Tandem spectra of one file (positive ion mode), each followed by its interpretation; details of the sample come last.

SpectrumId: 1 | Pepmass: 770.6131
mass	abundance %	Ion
283.262	100	C18H35O2+
770.612	41	C44H84NO9+ precursor
284.264	14
713.441	6
277.214	6	C18H29O2+
233.191	6	C16H25O+
//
[M+NH4]+ of C44H80O9; a weak lead is CCCCCCCCCCCCCCCC(=O)OCCOCCOCCOCCOCCOCCOCCOc1ccc(CCCCCCCC)cc1 or something close to it. Confidence 0.52. Retention 13.6 min.
Candidates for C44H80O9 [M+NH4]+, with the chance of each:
  CCCCCCCCCCCCCCCC(=O)OCCOCCOCCOCCOCCOCCOCCOc1ccc(CCCCCCCC)cc1: 42%
  CCCCCCCCCCCCCCCC(=O)OCCOCCOCCOCCOCCOCCOCCOc1ccc(C(C)(C)CC(C)(C)C)cc1 (in silico): 3%
  something else: 55%

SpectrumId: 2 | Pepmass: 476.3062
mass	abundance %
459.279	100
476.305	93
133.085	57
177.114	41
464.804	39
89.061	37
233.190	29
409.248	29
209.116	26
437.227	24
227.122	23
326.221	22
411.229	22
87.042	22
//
Ion formula probably C20H46NO11+. Retention 13.6 min.

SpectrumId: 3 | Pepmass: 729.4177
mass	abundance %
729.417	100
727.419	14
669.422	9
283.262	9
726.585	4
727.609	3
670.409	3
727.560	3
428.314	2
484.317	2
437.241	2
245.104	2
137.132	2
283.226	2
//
Ion formula C36H66KO12+; adduct and structure open. This ion alone may not settle the call. Retention 13.6 min.

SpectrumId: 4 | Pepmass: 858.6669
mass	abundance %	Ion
283.263	100	C18H35O2+
858.669	62	C48H92NO11+ precursor
284.268	19
714.449	13
233.193	11
89.063	7
625.391	6
802.496	5
234.198	5
278.217	5
669.425	5
179.182	4
701.341	4
277.216	4
//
[M+NH4]+ of C48H88O11; a weak lead is CCCCCCCCCCCCCCCC(=O)OCCOCCOCCOCCOCCOCCOCCOCCOCCOc1ccc(CCCCCCCC)cc1 or something close to it. Likely class: Benzene and substituted derivatives. This scan alone may not settle the call. Confidence 0.52. Retention 13.5 min.
Candidates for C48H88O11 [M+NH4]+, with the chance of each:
  CCCCCCCCCCCCCCCC(=O)OCCOCCOCCOCCOCCOCCOCCOCCOCCOc1ccc(CCCCCCCC)cc1: 38%
  CCCCCCCCCCCCCCCC(=O)OCCOCCOCCOCCOCCOCCOCCOCCOCCOc1ccc(C(C)(C)CC(C)(C)C)cc1 (in silico): 3%
  something else: 59%

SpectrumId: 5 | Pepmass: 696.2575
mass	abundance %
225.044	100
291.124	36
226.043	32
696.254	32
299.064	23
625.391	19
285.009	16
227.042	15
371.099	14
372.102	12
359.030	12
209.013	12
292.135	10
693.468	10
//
Reads as siloxane background ion. Confidence 0.95. Retention 13.5 min.

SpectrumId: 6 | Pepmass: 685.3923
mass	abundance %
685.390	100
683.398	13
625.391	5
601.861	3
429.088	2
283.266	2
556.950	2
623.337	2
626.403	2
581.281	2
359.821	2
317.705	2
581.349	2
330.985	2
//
Ion formula C34H62KO11+; adduct and structure open. This ion alone may not settle the call. Retention 13.6 min.

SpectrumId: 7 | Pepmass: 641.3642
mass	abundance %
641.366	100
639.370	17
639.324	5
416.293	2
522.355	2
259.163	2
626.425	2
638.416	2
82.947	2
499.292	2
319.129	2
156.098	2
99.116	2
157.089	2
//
Ion formula C32H58KO10+; adduct and structure open. This ion alone may not settle the call. Retention 13.5 min.

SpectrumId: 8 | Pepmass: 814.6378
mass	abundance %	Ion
283.262	100	C18H35O2+
814.638	90	C46H88NO10+ precursor
284.269	21
757.486	15
233.191	7	C16H25O+
221.130	7	C17H17+
121.059	6
810.520	6
625.399	6
585.436	5	C33H61O8+
812.612	5
812.474	5
87.045	4
277.071	4	C14H13O6+
//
Likely formula C46H84O10 ([M+NH4]+, ion C46H88NO10+). This scan alone may not settle the call. Confidence 0.92. Retention 13.6 min.
Candidates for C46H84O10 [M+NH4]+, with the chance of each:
  CCCCCCCCCCCCCCCC(=O)OCCOCCOCCOCCOCCOCCOCCOCCOc1ccc(CCCCCCCC)cc1: 40%
  something else: 60%

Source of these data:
Source: Citrus sinensis
Acquired on: maXis 4G
Extract: ethanol (100%)
Material: leaf
Project: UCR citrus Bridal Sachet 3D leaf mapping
